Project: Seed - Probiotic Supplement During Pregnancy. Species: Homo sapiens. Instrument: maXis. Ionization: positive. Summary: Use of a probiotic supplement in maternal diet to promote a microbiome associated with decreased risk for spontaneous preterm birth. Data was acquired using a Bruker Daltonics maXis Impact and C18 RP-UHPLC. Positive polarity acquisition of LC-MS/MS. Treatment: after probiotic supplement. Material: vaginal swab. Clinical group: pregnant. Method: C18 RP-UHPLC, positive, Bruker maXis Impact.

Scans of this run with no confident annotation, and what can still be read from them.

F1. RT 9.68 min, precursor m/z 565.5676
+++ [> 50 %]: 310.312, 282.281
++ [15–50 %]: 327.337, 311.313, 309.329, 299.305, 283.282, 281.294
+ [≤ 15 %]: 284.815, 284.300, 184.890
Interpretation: Ion formula probably C36H73N2O2+. The call may need more than this one scan.

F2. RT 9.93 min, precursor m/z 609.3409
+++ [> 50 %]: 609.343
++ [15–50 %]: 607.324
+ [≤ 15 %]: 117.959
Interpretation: Ion formula probably C34H50NaO8+. A better scan would help confirm this.

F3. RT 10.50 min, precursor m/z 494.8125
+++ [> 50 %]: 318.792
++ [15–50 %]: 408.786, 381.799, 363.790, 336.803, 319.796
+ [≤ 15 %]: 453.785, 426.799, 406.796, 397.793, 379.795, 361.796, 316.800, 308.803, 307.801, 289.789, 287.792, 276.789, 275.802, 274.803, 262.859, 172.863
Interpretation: Reads as inorganic or metal-containing ion.

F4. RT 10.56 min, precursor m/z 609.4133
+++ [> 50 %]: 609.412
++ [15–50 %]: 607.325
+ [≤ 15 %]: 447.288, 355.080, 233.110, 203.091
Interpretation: Reads as siloxane background ion. A better scan would help confirm this.

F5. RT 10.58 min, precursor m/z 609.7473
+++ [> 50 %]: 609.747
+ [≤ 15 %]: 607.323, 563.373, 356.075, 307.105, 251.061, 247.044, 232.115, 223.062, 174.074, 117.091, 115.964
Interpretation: Reads as siloxane background ion. A better scan would help confirm this.

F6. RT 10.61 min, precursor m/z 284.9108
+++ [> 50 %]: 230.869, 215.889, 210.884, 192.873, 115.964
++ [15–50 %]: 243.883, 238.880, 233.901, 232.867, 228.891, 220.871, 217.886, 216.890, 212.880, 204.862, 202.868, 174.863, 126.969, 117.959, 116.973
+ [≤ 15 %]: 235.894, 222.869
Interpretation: Reads as inorganic or metal-containing ion.

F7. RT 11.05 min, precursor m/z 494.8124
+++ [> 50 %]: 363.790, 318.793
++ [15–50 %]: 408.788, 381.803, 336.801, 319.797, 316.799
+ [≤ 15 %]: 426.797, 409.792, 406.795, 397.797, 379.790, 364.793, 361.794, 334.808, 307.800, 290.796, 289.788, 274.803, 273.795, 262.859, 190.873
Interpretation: Reads as inorganic or metal-containing ion.

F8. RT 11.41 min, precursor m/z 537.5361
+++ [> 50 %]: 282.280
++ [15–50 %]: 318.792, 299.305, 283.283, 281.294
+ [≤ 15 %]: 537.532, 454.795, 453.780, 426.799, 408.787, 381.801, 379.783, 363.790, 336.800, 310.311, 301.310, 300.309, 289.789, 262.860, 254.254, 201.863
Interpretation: Tentatively N-[2-(hexadecanoylamino)ethyl]hexadecanamide, CCCCCCCCCCCCCCCC(=O)NCCNC(=O)CCCCCCCCCCCCCCC or a related isomer (C34H68N2O2, [M+H]+). Likely class: Fatty Acyls.
Possible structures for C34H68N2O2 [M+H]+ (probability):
N-[2-(hexadecanoylamino)ethyl]hexadecanamide, CCCCCCCCCCCCCCCC(=O)NCCNC(=O)CCCCCCCCCCCCCCC: 65%
other: 35%
Peaks:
281.294 C18H37N2+
282.280 C18H36NO+
299.305 C18H39N2O+
537.532 C34H69N2O2+ (precursor)

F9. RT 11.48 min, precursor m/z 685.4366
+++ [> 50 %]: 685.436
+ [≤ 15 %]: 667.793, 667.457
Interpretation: The ion is C42H63NaO4P+. Another ion of the same compound would help confirm this.

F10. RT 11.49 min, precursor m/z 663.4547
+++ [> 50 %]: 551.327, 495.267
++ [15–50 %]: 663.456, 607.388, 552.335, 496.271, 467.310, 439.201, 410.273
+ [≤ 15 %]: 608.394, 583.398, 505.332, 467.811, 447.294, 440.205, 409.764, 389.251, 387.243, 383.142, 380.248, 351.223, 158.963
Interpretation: Likely Tris(2,4-di-tert-butylphenyl)phosphate, CC(C)(C)c1ccc(OP(=O)(Oc2ccc(C(C)(C)C)cc2C(C)(C)C)Oc2ccc(C(C)(C)C)cc2C(C)(C)C)c(C(C)(C)C)c1 (C42H63O4P, [M+H]+).

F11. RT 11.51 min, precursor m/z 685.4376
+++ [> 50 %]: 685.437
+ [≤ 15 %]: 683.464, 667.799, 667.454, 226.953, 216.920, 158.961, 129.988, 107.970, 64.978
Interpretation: Ion formula probably C42H63NaO4P+. Another ion of the same compound would help confirm this.

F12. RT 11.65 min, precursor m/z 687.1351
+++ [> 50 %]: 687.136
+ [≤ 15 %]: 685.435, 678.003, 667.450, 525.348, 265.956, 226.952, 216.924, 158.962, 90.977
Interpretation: Reads as inorganic or metal-containing ion. A better scan would help confirm this.

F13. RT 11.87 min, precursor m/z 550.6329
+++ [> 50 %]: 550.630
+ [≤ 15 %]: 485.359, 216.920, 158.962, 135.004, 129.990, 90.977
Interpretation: Reads as inorganic or metal-containing ion.

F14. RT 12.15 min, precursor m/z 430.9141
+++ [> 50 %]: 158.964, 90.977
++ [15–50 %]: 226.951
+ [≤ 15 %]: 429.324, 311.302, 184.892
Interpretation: Reads as salt cluster ion (C6H6O12Na7+).

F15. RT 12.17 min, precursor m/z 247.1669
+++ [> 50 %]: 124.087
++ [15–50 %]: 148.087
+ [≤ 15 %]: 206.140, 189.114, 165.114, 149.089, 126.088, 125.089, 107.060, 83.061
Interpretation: Ion formula probably C12H19N6+.
Peaks:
107.060 C6H7N2+
124.087 C6H10N3+
148.087 C8H10N3+ (loss of C4H9N3)
165.114 C8H13N4+ (loss of C4H6N2)

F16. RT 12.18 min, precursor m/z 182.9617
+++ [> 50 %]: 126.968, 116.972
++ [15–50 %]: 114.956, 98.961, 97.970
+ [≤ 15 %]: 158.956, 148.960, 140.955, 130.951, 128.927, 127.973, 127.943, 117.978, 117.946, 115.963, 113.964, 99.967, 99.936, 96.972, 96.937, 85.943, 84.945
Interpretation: Reads as inorganic or metal-containing ion.

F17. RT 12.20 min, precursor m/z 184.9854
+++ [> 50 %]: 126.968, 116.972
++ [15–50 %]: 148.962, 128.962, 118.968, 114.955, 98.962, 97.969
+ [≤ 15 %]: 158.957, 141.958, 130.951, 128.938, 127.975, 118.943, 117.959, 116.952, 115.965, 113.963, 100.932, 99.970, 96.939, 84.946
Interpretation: Reads as inorganic or metal-containing ion.

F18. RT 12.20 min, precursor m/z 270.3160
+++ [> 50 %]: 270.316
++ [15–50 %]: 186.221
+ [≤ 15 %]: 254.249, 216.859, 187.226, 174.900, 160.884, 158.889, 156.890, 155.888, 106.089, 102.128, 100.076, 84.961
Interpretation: Ion formula probably C18H40N+.

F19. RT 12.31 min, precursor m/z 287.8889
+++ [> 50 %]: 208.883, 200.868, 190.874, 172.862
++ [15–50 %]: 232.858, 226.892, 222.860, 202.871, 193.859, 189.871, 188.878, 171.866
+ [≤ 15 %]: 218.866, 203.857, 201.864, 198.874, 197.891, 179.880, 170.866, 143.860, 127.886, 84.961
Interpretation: Reads as inorganic or metal-containing ion.

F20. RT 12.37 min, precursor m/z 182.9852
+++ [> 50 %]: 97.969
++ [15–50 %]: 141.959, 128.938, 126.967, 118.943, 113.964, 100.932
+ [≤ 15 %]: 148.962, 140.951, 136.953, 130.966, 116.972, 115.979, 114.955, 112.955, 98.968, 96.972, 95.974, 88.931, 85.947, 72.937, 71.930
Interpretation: Reads as inorganic or metal-containing ion.
